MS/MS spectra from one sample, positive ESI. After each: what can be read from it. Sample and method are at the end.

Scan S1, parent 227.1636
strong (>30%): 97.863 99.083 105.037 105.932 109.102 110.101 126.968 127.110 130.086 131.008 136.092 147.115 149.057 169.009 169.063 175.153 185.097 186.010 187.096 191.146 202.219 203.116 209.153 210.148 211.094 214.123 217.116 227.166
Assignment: Ion formula C13H23O3+; adduct and structure open. A better scan would help confirm this. Some main peaks are unassigned, so the spectrum may be mixed. Observed at 4.8 min.

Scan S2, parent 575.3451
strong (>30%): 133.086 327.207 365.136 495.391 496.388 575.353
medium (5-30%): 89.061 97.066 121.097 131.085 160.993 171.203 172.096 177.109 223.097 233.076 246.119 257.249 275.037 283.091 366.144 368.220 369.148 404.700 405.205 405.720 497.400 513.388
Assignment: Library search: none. Formula: undetermined. Mass differences fit SO3 to 495.391. Fragments with one fitting formula: 97.066 C6H9O+, 89.061 C4H9O2+. Observed at 6.3 min.

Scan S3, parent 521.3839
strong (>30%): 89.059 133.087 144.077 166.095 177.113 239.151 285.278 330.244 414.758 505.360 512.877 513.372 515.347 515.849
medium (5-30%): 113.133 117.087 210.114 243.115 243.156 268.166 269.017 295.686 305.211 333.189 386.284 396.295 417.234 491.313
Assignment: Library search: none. Formula: undetermined. Fragments with one fitting formula: 113.133 C8H17+, 89.059 C4H9O2+. Observed at 7.2 min.

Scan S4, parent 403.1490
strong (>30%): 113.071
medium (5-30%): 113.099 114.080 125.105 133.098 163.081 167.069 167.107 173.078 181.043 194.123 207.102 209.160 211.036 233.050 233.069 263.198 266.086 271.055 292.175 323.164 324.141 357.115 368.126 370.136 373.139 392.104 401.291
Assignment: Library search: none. Formula: undetermined. Mass differences fit CH2O to 373.139. Fragments with one fitting formula: 113.071 C5H9N2O+. Observed at 2.9 min.

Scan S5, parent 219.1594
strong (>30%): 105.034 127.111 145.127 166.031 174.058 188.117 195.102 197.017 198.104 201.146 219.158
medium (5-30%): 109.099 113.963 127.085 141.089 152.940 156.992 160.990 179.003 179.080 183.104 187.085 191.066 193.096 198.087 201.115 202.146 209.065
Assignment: Tentative composition C11H23O4+. Some main peaks are unassigned, so the spectrum may be mixed. Observed at 4.3 min.

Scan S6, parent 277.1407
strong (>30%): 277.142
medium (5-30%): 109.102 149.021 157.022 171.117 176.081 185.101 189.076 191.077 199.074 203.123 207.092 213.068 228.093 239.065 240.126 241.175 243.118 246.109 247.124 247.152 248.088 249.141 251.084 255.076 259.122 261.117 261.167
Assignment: Tentative composition C14H22NaO4+. Another ion of the same compound would help confirm this. Some main peaks are unassigned, so the spectrum may be mixed. Observed at 3.6 min.

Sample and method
Organism or sample type: Homo sapiens
Acquired on: maXis (Bruker Daltonics maXis series)
Preparation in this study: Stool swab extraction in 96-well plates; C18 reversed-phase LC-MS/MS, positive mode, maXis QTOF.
Sample metadata: material: human stool
Data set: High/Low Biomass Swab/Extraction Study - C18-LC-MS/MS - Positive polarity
